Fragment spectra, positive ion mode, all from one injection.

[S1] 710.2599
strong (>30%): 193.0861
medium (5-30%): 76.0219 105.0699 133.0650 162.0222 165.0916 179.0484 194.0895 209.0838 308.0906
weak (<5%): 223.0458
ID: Small ions: 165.0916 C10H13O2+, 105.0699 C8H9+. tR 200 s.

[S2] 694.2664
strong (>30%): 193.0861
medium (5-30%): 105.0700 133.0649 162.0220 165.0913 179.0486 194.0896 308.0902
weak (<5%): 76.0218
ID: Small ions: 165.0913 C10H13O2+, 105.0700 C8H9+. tR 220 s.

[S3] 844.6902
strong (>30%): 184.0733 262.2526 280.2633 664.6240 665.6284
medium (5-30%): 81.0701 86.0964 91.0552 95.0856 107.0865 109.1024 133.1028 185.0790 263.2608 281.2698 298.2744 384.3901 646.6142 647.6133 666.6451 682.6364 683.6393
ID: Neutral losses: C6H10O5 to 682.6364. Small ions: 95.0856 C7H11+, 86.0964 C5H12N+, 81.0701 C6H9+. tR 315 s.

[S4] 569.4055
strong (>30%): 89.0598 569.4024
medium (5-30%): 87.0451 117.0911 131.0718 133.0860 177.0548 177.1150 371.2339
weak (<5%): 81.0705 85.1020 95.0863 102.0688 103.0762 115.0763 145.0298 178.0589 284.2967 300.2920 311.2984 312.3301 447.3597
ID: Tentative composition C30H58NaO8+. This ion alone may not settle the call. Confidence 0.70. tR 334 s.
Assigned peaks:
81.0705 C6H9+
85.1020 C6H13+
95.0863 C7H11+
103.0762 C5H11O2+
115.0763 C6H11O2+
117.0911 C6H13O2+
177.0548 C10H9O3+
569.4024 precursor

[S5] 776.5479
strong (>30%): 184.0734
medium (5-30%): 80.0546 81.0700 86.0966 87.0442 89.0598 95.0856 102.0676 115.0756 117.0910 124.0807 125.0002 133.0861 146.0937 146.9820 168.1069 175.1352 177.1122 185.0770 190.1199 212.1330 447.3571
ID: Small ions: 133.0861 C6H13O3+, 117.0910 C6H13O2+, 115.0756 C6H11O2+, 95.0856 C7H11+, 89.0598 C4H9O2+, 87.0442 C4H7O2+, 86.0966 C5H12N+, 81.0700 C6H9+. tR 335 s.

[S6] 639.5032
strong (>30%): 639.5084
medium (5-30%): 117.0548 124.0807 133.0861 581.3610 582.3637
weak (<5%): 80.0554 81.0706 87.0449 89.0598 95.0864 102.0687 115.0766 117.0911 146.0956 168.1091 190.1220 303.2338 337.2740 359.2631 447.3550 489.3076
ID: Small ions: 133.0861 C6H13O3+, 117.0911 C6H13O2+, 117.0548 C5H9O3+, 89.0598 C4H9O2+. tR 338 s.

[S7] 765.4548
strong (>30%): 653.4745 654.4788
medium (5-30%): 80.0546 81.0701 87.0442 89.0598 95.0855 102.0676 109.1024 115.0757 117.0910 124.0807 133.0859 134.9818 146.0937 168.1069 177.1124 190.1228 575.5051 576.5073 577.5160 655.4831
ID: Small ions: 133.0859 C6H13O3+, 117.0910 C6H13O2+, 115.0757 C6H11O2+, 95.0855 C7H11+, 89.0598 C4H9O2+, 87.0442 C4H7O2+, 81.0701 C6H9+. tR 349 s.

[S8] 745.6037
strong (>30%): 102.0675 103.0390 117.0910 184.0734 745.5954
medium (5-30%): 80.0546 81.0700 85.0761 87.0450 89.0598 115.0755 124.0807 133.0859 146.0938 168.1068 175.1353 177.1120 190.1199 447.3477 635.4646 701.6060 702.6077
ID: Small ions: 133.0859 C6H13O3+, 117.0910 C6H13O2+, 115.0755 C6H11O2+, 103.0390 C4H7O3+, 89.0598 C4H9O2+, 85.0761 C4H9N2+, 81.0700 C6H9+. tR 351 s.

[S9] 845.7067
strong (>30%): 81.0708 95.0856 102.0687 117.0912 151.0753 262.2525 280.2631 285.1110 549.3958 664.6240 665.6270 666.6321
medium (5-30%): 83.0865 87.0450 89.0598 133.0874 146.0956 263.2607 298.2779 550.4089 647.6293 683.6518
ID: Neutral losses: C6H10O5 to 683.6518. Small ions: 117.0912 C6H13O2+, 95.0856 C7H11+, 89.0598 C4H9O2+. tR 352 s.

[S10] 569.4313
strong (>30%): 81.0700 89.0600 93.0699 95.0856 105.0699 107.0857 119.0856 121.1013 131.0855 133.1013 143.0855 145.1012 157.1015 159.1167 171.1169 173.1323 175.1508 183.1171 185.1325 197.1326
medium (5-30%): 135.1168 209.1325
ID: Small ions: 173.1323 C13H17+, 171.1169 C13H15+, 159.1167 C12H15+, 157.1015 C12H13+, 145.1012 C11H13+, 143.0855 C11H11+, 135.1168 C10H15+, 133.1013 C10H13+, 131.0855 C10H11+, 121.1013 C9H13+, 119.0856 C9H11+, 107.0857 C8H11+, 105.0699 C8H9+, 95.0856 C7H11+, 93.0699 C7H9+, 89.0600 C4H9O2+, 81.0700 C6H9+. tR 359 s.

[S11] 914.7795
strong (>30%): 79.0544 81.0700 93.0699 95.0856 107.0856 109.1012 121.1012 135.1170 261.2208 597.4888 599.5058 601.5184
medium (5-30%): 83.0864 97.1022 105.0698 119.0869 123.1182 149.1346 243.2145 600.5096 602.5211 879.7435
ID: Tentative composition C57H104NO7+. This ion alone may not settle the call. Confidence 0.87. tR 363 s.
Assigned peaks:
79.0544 C6H7+
81.0700 C6H9+
83.0864 C6H11+
93.0699 C7H9+
95.0856 C7H11+
97.1022 C7H13+
105.0698 C8H9+
107.0856 C8H11+
109.1012 C8H13+
121.1012 C9H13+
135.1170 C10H15+
261.2208 C18H29O+
597.4888 C39H65O4+
599.5058 C39H67O4+
600.5096 C39H68O4+•
601.5184 C39H69O4+
879.7435 C57H99O6+ (loss of H2O + NH3)

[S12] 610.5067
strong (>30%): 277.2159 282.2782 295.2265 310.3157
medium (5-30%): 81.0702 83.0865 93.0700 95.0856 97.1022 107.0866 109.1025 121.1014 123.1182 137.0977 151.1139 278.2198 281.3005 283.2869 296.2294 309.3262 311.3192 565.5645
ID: Ion formula C36H68NO6+; adduct and structure open. A better scan would help confirm this. Confidence 0.93. tR 372 s.
Assigned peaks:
81.0702 C6H9+
83.0865 C6H11+
93.0700 C7H9+
95.0856 C7H11+
121.1014 C9H13+
277.2159 C18H29O2+
282.2782 C18H36NO+
295.2265 C18H31O3+

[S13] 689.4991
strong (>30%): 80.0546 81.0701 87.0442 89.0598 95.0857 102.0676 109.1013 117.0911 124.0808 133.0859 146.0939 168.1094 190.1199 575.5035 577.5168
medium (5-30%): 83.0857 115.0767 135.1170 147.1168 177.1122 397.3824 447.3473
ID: Tentative composition C39H70NaO8+. This spectrum alone may not be enough to confirm it. Confidence 0.58. tR 377 s.
Assigned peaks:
81.0701 C6H9+
83.0857 C6H11+
87.0442 C4H7O2+
95.0857 C7H11+
109.1013 C8H13+
117.0911 C6H13O2+
135.1170 C10H15+
147.1168 C11H15+
397.3824 C29H49+
447.3473 C28H47O4+

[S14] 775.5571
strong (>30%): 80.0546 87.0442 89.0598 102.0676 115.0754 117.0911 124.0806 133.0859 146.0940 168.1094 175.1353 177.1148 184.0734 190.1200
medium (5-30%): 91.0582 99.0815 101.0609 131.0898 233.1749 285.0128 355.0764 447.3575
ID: Small ions: 133.0859 C6H13O3+, 117.0911 C6H13O2+, 115.0754 C6H11O2+, 89.0598 C4H9O2+, 87.0442 C4H7O2+. tR 378 s.

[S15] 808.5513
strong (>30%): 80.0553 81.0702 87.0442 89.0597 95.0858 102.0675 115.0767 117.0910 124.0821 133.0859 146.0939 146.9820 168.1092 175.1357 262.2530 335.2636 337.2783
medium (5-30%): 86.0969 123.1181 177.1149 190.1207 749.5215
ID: Small ions: 133.0859 C6H13O3+, 117.0910 C6H13O2+, 95.0858 C7H11+, 89.0597 C4H9O2+, 87.0442 C4H7O2+, 86.0969 C5H12N+, 81.0702 C6H9+. tR 379 s.

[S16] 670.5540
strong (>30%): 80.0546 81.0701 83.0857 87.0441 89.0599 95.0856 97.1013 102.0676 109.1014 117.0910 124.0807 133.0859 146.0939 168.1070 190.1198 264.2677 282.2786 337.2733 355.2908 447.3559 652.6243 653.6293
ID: Small ions: 133.0859 C6H13O3+, 117.0910 C6H13O2+, 109.1014 C8H13+, 97.1013 C7H13+, 95.0856 C7H11+, 89.0599 C4H9O2+, 87.0441 C4H7O2+, 83.0857 C6H11+, 81.0701 C6H9+. tR 400 s.

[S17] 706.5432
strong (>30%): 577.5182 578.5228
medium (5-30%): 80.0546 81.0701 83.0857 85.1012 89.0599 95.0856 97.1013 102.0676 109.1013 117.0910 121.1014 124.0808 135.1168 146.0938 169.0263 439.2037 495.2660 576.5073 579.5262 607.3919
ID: Small ions: 135.1168 C10H15+, 121.1014 C9H13+, 117.0910 C6H13O2+, 109.1013 C8H13+, 97.1013 C7H13+, 95.0856 C7H11+, 89.0599 C4H9O2+, 85.1012 C6H13+, 83.0857 C6H11+, 81.0701 C6H9+. tR 404 s.

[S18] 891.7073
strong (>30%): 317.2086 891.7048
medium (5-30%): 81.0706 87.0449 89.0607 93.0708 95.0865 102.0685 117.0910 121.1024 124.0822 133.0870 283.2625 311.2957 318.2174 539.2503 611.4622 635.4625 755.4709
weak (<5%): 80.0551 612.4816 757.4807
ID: Small ions: 117.0910 C6H13O2+. tR 417 s.

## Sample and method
Sample origin: Zea mays
Instrument: Q-Exactive
Preparation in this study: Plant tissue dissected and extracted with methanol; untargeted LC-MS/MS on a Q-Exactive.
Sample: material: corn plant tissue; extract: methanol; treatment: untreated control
Study: Corn-Bacillus Interaction V
Keywords: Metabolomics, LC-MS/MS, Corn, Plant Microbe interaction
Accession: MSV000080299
